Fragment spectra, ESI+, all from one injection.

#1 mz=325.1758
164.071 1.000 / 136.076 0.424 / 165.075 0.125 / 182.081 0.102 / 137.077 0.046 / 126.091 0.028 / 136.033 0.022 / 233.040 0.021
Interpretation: Best ion formula, uncertain: C16H25N2O5+. This spectrum alone may not be enough to confirm it. Retention 3.4 min.
Assigned peaks: 182.081 C9H12NO3+ | 164.071 C9H10NO2+ | 136.076 C8H10NO+

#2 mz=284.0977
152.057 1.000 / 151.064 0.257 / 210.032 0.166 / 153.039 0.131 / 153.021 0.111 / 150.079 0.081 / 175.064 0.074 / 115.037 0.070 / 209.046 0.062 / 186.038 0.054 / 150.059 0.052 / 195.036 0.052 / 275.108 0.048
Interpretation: Ion C10H14N5O5+, likely [M+H]+ of C10H13N5O5; structure open. A better scan would help confirm this. Retention 0.4 min.
Structure candidates for C10H13N5O5 [M+H]+, most likely first: Guanosine, Nc1nc2c(ncn2C2OC(CO)C(O)C2O)c(=O)[nH]1, p=0.39 | not listed, p=0.61
Assigned peaks: 152.057 C5H6N5O+

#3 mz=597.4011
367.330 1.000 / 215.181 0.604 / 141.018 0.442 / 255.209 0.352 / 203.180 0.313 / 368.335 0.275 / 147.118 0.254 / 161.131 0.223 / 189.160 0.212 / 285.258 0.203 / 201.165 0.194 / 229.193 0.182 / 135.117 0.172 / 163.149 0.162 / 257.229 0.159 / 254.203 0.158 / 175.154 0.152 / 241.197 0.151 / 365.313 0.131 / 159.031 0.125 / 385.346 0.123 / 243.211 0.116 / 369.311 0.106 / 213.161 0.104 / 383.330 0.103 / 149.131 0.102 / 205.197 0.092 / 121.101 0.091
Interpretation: Best ion formula, uncertain: C33H57O9+. A better scan would help confirm this. Retention 5.7 min.

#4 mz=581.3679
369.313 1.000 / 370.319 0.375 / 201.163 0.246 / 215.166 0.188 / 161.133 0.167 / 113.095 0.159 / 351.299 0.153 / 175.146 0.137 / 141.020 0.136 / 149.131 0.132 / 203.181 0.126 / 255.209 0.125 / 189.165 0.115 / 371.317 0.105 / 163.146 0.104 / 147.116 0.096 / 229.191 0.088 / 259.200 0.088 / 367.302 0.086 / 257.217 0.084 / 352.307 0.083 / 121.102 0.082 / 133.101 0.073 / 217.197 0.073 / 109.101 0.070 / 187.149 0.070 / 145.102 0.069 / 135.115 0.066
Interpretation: Best ion formula, uncertain: C32H53O9+. Class: Steroids and steroid derivatives. A better scan would help confirm this. Retention 5.6 min.
Assigned peaks: 369.313 C26H41O+ | 255.209 C19H27+ | 201.163 C15H21+ | 189.165 C14H21+ | 161.133 C12H17+ | 149.131 C11H17+ | 147.116 C11H15+ | 145.102 C11H13+ | 133.101 C10H13+ | 121.102 C9H13+ | 109.101 C8H13+

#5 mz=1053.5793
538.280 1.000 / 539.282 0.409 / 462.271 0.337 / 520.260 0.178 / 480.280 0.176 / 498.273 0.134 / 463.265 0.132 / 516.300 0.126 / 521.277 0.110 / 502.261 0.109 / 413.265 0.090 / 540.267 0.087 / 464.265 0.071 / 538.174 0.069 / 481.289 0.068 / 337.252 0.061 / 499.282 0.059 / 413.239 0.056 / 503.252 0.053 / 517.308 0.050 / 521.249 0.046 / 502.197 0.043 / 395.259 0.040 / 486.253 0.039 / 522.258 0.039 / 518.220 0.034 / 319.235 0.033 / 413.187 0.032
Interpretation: Ion formula C52H90N2NaO14S2+; adduct and structure open. Much of the strong signal is not assigned to this ion. Retention 4.4 min.

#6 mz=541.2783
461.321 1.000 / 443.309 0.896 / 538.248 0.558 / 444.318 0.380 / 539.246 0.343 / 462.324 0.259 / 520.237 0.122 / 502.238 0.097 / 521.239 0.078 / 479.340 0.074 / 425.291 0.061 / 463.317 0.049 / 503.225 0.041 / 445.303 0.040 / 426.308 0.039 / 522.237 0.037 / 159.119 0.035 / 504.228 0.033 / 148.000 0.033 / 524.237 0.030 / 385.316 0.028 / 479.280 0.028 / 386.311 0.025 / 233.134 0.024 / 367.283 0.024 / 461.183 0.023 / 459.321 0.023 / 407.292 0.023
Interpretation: Likely CC(CCC(CCO)OS(=O)(=O)O)C1CCC2C3C(O)CC4CC(O)CCC4(C)C3CC(O)C12C or a close isomer (C26H46O8S, [M+Na]+). Retention 4.6 min.

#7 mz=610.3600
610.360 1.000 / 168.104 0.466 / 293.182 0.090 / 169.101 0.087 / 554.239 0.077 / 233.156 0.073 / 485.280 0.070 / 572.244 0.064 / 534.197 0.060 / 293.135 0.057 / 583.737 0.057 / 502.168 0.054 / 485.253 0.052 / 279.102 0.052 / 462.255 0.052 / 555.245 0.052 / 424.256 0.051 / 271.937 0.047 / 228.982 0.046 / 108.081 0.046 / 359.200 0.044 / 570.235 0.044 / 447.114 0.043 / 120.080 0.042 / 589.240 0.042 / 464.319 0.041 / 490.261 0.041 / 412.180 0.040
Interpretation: Small ions: 169.101 C13H13+, 120.080 C8H10N+, 108.081 C7H10N+. Retention 4.1 min.

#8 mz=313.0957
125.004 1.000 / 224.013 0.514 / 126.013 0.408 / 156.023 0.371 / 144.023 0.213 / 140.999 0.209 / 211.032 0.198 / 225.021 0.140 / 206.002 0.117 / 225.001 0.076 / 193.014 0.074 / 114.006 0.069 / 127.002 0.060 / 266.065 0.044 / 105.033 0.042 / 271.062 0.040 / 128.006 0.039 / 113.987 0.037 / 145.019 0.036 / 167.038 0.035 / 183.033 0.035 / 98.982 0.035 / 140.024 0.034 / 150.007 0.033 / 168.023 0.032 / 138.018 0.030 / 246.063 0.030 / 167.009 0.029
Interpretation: Ranked ion formulas (unconfirmed): C12H17N4O4S+ (85% of fragment height). Retention 3.9 min.

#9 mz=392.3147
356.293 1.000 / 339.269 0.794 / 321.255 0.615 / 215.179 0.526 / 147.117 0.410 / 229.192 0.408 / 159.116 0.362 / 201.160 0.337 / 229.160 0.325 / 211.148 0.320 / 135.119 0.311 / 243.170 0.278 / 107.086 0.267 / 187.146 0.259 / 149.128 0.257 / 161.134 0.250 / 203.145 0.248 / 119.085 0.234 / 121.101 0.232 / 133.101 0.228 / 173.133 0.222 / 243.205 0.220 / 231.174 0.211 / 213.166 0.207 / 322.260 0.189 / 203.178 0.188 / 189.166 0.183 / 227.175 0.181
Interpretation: Tentatively CC(CCC(N)=O)C1CCC2C3CCC4CC(O)CCC4(C)C3CC(O)C12C or a related isomer (C24H41NO3, [M+H]+). Retention 5.2 min.

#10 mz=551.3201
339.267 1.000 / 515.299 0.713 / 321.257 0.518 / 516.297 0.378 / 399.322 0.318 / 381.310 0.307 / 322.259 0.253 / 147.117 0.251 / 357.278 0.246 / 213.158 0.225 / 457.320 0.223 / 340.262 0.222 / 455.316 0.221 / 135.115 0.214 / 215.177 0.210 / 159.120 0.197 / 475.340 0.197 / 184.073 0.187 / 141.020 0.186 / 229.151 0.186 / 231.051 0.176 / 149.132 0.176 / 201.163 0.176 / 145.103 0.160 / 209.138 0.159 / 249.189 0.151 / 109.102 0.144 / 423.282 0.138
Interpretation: Best ion formula, uncertain: C30H47O9+. Class: Steroids and steroid derivatives. Retention 5.0 min.
Assigned peaks: 515.299 C30H43O7+ | 455.316 C29H43O4+ | 357.278 C24H37O2+ | 339.267 C24H35O+ | 321.257 C24H33+ | 231.051 C9H11O7+ | 209.138 C9H21O5+ | 201.163 C15H21+ | 184.073 C9H12O4+• | 149.132 C11H17+ | 147.117 C11H15+ | 109.102 C8H13+

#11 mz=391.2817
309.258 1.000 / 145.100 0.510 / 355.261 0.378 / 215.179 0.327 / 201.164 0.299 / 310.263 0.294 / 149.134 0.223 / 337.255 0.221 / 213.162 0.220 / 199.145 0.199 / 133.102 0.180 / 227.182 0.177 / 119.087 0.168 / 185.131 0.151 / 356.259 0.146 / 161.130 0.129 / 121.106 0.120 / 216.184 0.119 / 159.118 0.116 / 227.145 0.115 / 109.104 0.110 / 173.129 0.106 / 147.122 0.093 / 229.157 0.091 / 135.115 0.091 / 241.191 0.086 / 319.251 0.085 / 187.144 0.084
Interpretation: Likely 12-Ketolithocholic acid, CC(CCC(=O)O)C1CCC2C3CCC4CC(O)CCC4(C)C3CC(=O)C12C or a close isomer (C24H38O4, [M+H]+). Class: Steroids and steroid derivatives. Retention 5.4 min.
Structure candidates for C24H38O4 [M+H]+, most likely first: 12-Ketolithocholic acid, CC(CCC(=O)O)C1CCC2C3CCC4CC(O)CCC4(C)C3CC(=O)C12C, p=0.41 | CC(CC(O)C(=O)O)C1CCC2C3CCC4CCCCC4(C)C3CC(=O)C12C, p=0.05 | 7beta-Hydroxy-12-oxo-5beta-cholan-24-oic Acid, CC(CCC(=O)O)C1CCC2C3C(O)CC4CCCCC4(C)C3CC(=O)C12C, p=0.04 | not listed, p=0.50
Assigned peaks: 355.261 C24H35O2+ | 309.258 C23H33+ | 215.179 C16H23+ | 201.164 C15H21+ | 185.131 C14H17+ | 145.100 C11H13+ | 133.102 C10H13+

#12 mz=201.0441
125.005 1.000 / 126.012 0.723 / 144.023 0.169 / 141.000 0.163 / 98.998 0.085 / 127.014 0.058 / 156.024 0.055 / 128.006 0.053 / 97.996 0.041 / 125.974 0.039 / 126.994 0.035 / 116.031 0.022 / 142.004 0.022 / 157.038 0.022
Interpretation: Ion C6H9N4O2S+, likely [M+H]+ of C6H8N4O2S; structure open. Retention 0.3 min.

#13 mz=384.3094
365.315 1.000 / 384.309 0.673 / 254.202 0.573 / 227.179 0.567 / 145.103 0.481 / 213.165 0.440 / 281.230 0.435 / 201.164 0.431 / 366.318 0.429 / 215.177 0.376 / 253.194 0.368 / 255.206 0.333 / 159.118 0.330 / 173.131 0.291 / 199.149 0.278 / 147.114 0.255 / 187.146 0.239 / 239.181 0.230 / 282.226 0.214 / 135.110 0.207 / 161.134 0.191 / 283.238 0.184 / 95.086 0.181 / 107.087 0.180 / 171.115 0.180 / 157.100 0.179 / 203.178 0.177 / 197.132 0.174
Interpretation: Best ion formula, uncertain: C22H42NO4+. Much of the strong signal is not assigned to this ion. Retention 5.5 min.

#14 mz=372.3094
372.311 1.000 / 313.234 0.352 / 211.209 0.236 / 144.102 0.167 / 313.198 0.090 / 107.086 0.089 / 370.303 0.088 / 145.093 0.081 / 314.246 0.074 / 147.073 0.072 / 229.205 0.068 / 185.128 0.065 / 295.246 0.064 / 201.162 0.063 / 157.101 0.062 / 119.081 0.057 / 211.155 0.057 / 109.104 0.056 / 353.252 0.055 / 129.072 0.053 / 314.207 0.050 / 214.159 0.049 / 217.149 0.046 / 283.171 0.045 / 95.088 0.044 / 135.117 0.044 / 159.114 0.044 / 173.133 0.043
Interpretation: Best ion formula, uncertain: C21H42NO4+. Retention 5.5 min.

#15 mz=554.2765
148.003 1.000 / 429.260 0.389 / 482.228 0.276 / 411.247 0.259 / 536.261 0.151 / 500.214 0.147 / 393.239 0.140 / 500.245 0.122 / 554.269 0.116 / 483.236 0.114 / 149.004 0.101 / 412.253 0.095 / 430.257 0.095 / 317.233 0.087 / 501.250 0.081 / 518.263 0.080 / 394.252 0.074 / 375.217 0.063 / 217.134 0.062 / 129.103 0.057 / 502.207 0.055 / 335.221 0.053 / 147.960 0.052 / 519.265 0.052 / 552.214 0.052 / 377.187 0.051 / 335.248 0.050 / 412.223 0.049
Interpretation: Ion C26H45NNaO8S+, likely [M+Na]+ of C26H45NO8S; structure open. Retention 3.6 min.
Structure candidates for C26H45NO8S [M+Na]+, most likely first: CC(CCC(=O)NCCS(=O)(=O)O)C1CCC2C3C(O)C(O)C4CC(O)CCC4(C)C3CC(O)C12C (in silico), p=0.08 | CC(CCC(=O)NCCS(=O)(=O)O)C1CCC2C3C(O)CC4C(O)C(O)CCC4(C)C3CC(O)C12C, p=0.04 | not listed, p=0.88
Assigned peaks: 554.269 precursor | 536.261 C26H43NNaO7S+ | 483.236 C23H40NaO7S+ | 482.228 C23H39NaO7S+• | 429.260 C24H38NaO5+ | 317.233 C17H33O5+

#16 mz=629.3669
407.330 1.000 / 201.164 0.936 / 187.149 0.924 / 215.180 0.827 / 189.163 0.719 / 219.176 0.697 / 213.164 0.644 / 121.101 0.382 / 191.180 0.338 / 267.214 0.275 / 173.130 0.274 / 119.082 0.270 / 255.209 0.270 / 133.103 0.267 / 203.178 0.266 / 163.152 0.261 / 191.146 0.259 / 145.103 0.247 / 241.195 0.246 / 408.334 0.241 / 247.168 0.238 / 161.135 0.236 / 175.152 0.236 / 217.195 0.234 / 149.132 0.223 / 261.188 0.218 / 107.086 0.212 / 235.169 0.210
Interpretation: Best ion formula, uncertain: C36H53O9+. Retention 4.4 min.
Assigned peaks: 407.330 C29H43O+ | 255.209 C19H27+ | 247.168 C16H23O2+ | 241.195 C18H25+ | 235.169 C15H23O2+ | 217.195 C16H25+ | 215.180 C16H23+ | 213.164 C16H21+ | 203.178 C15H23+ | 201.164 C15H21+ | 191.180 C14H23+ | 189.163 C14H21+ | 187.149 C14H19+ | 149.132 C11H17+ | 121.101 C9H13+ | 107.086 C8H11+

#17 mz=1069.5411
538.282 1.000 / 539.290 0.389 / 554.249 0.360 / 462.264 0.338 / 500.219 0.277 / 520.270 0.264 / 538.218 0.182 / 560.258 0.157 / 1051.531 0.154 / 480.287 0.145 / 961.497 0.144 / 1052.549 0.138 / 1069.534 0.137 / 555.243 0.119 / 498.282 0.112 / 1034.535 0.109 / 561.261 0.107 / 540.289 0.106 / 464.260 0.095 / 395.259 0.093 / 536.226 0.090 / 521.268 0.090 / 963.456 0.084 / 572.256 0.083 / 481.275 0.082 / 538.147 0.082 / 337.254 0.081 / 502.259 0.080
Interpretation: Best ion formula, uncertain: C52H90KN2O14S2+. Another ion of the same compound would help confirm this. Much of the strong signal is not assigned to this ion. Retention 4.4 min.

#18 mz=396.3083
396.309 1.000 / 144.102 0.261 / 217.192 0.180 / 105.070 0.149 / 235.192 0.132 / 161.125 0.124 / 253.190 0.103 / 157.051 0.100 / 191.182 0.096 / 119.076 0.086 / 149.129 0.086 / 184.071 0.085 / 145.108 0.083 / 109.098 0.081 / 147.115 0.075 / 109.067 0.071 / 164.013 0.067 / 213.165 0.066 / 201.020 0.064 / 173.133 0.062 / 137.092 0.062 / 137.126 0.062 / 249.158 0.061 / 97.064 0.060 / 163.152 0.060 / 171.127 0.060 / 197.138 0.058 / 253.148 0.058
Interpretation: Small ions: 173.133 C13H17+, 144.102 C7H14NO2+, 105.070 C8H9+. Retention 5.4 min.

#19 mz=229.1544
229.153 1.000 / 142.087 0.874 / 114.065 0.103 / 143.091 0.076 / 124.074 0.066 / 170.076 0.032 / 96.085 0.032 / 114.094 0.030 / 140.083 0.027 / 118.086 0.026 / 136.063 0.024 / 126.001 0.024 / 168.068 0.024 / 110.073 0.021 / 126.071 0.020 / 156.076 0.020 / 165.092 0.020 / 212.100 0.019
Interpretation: [M+H]+ of C11H20N2O3; best candidate, uncertain: Tmap, CC(C(=O)N1CCCC1C(=O)[O-])[N+](C)(C)C. A better scan would help confirm this. Retention 0.3 min.
Structure candidates for C11H20N2O3 [M+H]+, most likely first: Tmap, CC(C(=O)N1CCCC1C(=O)[O-])[N+](C)(C)C, p=0.67 | not listed, p=0.33
Assigned peaks: 229.153 precursor | 142.087 C7H12NO2+

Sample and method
Source given for the study: animalia
Acquired on: maXis
Preparation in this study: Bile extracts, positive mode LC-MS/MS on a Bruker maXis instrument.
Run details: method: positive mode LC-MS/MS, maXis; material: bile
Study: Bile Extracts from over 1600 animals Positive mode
